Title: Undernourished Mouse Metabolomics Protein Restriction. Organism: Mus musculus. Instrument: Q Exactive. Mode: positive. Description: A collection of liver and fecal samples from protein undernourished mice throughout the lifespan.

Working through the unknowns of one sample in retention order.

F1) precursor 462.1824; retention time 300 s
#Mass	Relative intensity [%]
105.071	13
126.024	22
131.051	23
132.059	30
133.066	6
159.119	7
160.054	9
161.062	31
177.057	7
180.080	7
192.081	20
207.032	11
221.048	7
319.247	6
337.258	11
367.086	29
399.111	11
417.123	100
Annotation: Neutral losses: C2H7N to 417.123.

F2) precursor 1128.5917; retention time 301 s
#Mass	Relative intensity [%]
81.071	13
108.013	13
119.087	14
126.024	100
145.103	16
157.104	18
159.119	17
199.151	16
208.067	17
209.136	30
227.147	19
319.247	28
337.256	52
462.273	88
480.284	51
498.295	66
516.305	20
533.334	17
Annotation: Low-mass fragments fit 81.071 C6H9+.

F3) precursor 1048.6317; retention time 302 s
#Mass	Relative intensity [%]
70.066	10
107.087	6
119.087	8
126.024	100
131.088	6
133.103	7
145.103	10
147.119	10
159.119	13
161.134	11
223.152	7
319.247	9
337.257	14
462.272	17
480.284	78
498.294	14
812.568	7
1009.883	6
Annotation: Low-mass fragments fit 70.066 C4H8N+.

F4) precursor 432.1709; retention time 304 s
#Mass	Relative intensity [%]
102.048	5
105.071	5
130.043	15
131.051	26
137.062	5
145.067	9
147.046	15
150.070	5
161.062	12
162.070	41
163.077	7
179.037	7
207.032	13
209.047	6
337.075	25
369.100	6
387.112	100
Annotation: Neutral losses: C2H7N to 387.112.

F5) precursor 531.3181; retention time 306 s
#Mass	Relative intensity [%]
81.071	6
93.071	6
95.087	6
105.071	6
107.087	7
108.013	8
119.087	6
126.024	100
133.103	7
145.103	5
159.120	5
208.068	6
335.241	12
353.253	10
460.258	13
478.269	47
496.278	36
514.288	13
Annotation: Neutral losses: NH3 to 514.288, H2O + NH3 to 496.278. Low-mass fragments fit 107.087 C8H11+, 95.087 C7H11+, 93.071 C7H9+, 81.071 C6H9+.

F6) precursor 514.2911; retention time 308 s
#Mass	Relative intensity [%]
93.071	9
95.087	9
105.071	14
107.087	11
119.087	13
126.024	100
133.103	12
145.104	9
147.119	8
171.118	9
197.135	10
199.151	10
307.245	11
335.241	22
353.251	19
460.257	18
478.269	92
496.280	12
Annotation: Neutral losses: H2O to 496.280, 2 H2O to 478.269, 3 H2O to 460.257. Low-mass fragments fit 95.087 C7H11+, 93.071 C7H9+.

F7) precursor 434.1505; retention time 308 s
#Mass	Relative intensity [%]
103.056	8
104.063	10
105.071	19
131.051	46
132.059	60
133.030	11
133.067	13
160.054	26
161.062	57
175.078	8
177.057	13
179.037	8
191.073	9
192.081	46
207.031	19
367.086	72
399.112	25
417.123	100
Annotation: Neutral losses: NH3 to 417.123, H2O + NH3 to 399.112.

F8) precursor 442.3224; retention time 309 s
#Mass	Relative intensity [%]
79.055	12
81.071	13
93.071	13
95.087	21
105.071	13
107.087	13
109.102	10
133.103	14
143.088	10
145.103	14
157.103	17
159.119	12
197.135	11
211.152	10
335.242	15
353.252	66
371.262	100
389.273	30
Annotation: Low-mass fragments fit 109.102 C8H13+, 107.087 C8H11+, 95.087 C7H11+, 81.071 C6H9+, 79.055 C6H7+.
